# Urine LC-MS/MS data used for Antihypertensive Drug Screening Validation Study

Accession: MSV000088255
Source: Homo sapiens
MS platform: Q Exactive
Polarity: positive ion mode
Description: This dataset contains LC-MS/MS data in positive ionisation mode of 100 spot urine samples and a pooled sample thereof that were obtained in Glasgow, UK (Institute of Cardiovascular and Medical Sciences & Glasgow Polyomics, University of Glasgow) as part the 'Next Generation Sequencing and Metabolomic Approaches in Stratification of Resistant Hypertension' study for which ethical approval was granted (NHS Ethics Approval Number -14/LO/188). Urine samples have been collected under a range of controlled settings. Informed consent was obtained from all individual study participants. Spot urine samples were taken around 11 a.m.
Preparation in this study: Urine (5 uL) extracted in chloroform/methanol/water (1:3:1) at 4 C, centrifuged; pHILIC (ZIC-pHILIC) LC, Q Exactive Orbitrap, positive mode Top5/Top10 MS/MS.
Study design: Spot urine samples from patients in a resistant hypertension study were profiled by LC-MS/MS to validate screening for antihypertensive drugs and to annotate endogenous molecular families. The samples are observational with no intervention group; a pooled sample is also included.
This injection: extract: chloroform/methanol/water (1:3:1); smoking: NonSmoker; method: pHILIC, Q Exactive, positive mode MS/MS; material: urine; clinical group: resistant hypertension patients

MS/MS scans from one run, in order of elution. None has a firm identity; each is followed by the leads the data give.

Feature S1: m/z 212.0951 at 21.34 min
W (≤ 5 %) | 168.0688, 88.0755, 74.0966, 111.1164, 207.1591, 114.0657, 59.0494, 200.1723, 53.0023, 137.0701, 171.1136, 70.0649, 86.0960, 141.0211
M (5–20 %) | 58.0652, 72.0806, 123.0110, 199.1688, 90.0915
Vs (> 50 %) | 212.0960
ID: Low-mass fragments fit 90.0915 C4H12NO+, 88.0755 C4H10NO+, 74.0966 C4H12N+, 72.0806 C4H10N+, 59.0494 C3H7O+, 58.0652 C3H8N+. No confident formula. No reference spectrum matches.

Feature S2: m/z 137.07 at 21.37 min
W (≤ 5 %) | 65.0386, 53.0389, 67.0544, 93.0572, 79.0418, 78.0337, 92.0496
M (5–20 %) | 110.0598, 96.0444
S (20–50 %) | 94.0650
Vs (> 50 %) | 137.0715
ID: Low-mass fragments fit 110.0598 C6H8NO+, 96.0444 C5H6NO+, 94.0650 C6H8N+, 65.0386 C5H5+, 53.0389 C4H5+. No confident formula. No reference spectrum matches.

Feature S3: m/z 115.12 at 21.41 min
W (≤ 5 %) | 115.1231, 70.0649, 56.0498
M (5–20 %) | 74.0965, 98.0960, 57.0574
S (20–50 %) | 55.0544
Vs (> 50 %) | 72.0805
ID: No confident formula. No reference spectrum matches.

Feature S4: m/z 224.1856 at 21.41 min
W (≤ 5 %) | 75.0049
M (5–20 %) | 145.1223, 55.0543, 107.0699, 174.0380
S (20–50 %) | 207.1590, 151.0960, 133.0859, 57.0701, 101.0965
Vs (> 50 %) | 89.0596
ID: Low-mass fragments fit 107.0699 C4H11O3+. No confident formula. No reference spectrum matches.

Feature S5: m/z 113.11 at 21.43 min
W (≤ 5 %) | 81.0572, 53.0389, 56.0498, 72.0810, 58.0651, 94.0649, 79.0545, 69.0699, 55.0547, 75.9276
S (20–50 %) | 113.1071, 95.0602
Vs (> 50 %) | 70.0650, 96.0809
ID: No confident formula. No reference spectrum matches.

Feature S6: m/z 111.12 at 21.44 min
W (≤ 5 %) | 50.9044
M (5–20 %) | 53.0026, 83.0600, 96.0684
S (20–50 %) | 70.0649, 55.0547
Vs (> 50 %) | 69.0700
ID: No confident formula. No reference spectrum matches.

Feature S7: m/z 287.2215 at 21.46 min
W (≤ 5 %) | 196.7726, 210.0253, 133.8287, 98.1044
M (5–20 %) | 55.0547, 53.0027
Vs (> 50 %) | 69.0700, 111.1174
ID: Low-mass fragments fit 111.1174 C8H15+, 69.0700 C5H9+, 55.0547 C4H7+. No confident formula. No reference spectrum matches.

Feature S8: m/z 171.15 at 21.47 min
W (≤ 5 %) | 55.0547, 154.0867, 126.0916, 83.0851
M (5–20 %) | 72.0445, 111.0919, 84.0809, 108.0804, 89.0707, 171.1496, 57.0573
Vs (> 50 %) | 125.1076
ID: Low-mass fragments fit 125.1076 C7H13N2+, 111.0919 C6H11N2+, 89.0707 C3H9N2O+, 84.0809 C5H10N+, 72.0445 C3H6NO+. No confident formula. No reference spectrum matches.

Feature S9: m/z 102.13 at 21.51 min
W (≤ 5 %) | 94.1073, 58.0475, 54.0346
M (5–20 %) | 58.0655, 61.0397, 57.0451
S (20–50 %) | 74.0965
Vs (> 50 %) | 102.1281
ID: Low-mass fragments fit 58.0655 C3H8N+. No confident formula. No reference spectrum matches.

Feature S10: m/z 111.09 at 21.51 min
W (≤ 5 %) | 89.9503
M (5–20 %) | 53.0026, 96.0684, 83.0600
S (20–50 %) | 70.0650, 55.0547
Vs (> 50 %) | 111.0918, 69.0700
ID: Low-mass fragments fit 83.0600 C4H7N2+, 70.0650 C4H8N+, 69.0700 C5H9+. Often a marker: 70.0650 (proline immonium); isomers are possible. No confident formula. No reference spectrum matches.

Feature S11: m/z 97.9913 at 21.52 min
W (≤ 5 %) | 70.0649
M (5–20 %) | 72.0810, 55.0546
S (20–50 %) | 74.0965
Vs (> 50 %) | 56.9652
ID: Reads as inorganic or metal-containing ion. A better scan would help confirm this. Estimated probability 0.74.

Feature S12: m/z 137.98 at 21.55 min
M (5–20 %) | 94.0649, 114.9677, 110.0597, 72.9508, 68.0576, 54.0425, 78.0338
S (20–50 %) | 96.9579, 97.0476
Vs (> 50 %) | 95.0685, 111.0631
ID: No confident formula. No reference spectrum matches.

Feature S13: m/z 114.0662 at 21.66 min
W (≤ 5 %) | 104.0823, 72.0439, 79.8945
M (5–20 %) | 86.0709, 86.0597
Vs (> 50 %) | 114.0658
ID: Low-mass fragments fit 86.0709 C3H8N3+, 86.0597 C4H8NO+, 72.0439 C3H6NO+. No confident formula. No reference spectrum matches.

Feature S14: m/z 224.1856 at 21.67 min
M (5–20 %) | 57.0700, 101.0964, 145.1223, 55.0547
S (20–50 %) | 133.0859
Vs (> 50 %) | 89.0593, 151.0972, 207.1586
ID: No confident formula. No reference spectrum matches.

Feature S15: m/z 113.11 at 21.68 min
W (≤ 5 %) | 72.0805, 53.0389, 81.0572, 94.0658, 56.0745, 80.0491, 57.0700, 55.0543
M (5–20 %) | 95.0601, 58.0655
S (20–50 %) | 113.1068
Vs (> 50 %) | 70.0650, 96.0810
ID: No confident formula. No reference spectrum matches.

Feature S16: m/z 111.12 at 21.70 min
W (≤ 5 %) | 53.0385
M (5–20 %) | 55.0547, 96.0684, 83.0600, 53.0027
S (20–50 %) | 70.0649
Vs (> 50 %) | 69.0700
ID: No confident formula. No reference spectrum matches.

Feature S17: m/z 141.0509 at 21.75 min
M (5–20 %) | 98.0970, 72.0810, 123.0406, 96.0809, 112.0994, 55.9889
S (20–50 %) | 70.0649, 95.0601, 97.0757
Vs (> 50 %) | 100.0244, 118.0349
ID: No confident formula. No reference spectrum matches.

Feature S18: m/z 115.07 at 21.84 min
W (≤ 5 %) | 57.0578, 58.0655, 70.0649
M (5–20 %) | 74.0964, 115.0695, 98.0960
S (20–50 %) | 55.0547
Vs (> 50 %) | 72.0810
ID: No confident formula. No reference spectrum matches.

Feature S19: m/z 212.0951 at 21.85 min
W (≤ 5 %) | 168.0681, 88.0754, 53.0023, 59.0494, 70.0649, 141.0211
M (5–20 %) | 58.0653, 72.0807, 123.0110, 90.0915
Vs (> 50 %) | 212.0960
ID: Low-mass fragments fit 90.0915 C4H12NO+, 88.0754 C4H10NO+, 72.0807 C4H10N+, 70.0649 C4H8N+, 59.0494 C3H7O+, 58.0653 C3H8N+. No confident formula. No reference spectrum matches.

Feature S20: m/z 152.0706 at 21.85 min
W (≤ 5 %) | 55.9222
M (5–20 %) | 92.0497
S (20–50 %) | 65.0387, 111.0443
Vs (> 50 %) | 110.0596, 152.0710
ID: Low-mass fragments fit 111.0443 C6H7O2+, 92.0497 C6H6N+, 65.0387 C5H5+. No confident formula. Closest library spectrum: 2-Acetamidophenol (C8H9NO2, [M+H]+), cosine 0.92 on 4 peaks; too weak to name it.

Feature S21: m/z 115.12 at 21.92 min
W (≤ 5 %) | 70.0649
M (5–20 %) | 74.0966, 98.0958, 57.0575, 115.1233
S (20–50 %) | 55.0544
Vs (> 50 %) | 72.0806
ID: No confident formula. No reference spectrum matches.

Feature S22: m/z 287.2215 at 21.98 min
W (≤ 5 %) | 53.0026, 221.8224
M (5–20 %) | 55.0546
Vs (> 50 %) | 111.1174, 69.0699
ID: Low-mass fragments fit 111.1174 C8H15+, 69.0699 C5H9+, 55.0546 C4H7+. No confident formula. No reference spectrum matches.
